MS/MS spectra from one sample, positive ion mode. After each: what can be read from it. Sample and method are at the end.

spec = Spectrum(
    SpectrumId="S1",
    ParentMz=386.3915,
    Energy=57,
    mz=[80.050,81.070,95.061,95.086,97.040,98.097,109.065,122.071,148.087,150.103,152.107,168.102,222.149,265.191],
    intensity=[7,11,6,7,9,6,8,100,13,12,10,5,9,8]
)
Fragments with one fitting formula: 168.102 C9H14NO2+, 152.107 C9H14NO+, 150.103 C8H12N3+, 148.087 C8H10N3+, 122.071 C6H8N3+, 109.065 C7H9O+, 98.097 C6H12N+, 97.040 C4H5N2O+, 95.086 C7H11+, 95.061 C5H7N2+, 81.070 C6H9+, 80.050 C5H6N+. The spectrum may be mixed. RT 0.8 min.

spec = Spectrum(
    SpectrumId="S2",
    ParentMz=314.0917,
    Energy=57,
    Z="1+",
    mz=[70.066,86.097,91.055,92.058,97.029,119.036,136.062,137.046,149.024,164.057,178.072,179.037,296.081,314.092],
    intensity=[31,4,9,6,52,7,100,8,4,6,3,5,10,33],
    ion=["C4H8N+","","C7H7+","","C5H5O2+","C5H3N4+","C5H6N5+","C5H5N4O+","","C6H6N5O+","","C6H11O4S+","","C11H16N5O4S+ precursor"]
)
Tentatively 5'-Deoxy-5'-(methylsulfinyl)adenosine, C[S+]([O-])CC1OC(n2cnc3c(N)ncnc32)C(O)C1O (C11H15N5O4S, [M+H]+). Class: 5'-deoxyribonucleosides. RT 2.1 min.
Chance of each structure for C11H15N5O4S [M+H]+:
  5'-Deoxy-5'-(methylsulfinyl)adenosine, C[S+]([O-])CC1OC(n2cnc3c(N)ncnc32)C(O)C1O, p=0.69
  none of these, p=0.31

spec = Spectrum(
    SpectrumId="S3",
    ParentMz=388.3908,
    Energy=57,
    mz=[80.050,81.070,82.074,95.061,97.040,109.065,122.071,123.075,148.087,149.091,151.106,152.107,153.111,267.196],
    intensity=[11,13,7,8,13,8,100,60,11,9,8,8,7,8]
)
Fragments with one fitting formula: 152.107 C9H14NO+, 148.087 C8H10N3+, 122.071 C6H8N3+, 109.065 C7H9O+, 97.040 C4H5N2O+, 95.061 C5H7N2+, 81.070 C6H9+, 80.050 C5H6N+. The spectrum may be mixed. RT 0.9 min.

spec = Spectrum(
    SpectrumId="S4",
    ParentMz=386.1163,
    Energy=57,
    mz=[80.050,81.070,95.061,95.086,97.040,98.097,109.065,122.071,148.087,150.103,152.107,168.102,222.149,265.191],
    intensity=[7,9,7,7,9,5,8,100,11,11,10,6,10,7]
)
Fragments with one fitting formula: 152.107 C9H14NO+, 150.103 C8H12N3+, 148.087 C8H10N3+, 122.071 C6H8N3+, 109.065 C7H9O+, 98.097 C6H12N+, 97.040 C4H5N2O+, 95.086 C7H11+, 95.061 C5H7N2+, 81.070 C6H9+, 80.050 C5H6N+. The spectrum may be mixed. RT 0.8 min.

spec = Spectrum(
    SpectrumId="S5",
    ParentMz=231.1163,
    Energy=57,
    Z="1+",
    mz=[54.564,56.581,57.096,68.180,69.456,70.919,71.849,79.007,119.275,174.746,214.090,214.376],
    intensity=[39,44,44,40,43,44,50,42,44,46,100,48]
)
Best ion formula, uncertain: C10H19N2O2S+. Much of the strong signal is not assigned to this ion. RT 3.8 min.

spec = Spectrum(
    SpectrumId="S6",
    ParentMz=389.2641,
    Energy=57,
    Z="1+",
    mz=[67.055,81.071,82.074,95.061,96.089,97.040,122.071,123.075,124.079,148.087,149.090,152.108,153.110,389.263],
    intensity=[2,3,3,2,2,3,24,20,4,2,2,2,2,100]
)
Fragments with one fitting formula: 122.071 C6H8N3+, 97.040 C4H5N2O+, 95.061 C5H7N2+, 81.071 C6H9+, 67.055 C5H7+. RT 0.8 min.

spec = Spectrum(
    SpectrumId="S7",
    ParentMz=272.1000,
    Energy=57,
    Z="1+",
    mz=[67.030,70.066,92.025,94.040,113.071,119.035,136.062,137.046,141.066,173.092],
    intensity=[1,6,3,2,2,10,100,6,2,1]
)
Ranked ion formulas (unconfirmed): C10H18N5S2+ (score 0.21, explains 81%). Fragments with one fitting formula: 137.046 C5H5N4O+, 136.062 C5H6N5+, 119.035 C5H3N4+, 70.066 C4H8N+. Commonly read as 136.062 (protonated adenine), though other structures fit. RT 1.7 min.

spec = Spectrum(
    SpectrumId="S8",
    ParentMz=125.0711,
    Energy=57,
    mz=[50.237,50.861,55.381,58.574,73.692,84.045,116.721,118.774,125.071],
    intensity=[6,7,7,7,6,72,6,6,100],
    ion=["","","","","","C4H6NO+ (C2H3N lost)","","","C6H9N2O+ precursor"]
)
Composition C6H9N2O+; not identified further. Class: Diazines. A better scan would help confirm this. RT 3.6 min.

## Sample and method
MS platform: Thermo Q Exactive HF hybrid Orbitrap
Preparation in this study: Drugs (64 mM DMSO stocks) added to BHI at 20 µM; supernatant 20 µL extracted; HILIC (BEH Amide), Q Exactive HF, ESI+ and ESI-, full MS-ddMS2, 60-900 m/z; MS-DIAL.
Sample metadata: medium: Brain Heart Infusion; run type: medium control; treatment: Buspironehydrochloride; material: bacterial growth medium; dose: 20 µM
Study: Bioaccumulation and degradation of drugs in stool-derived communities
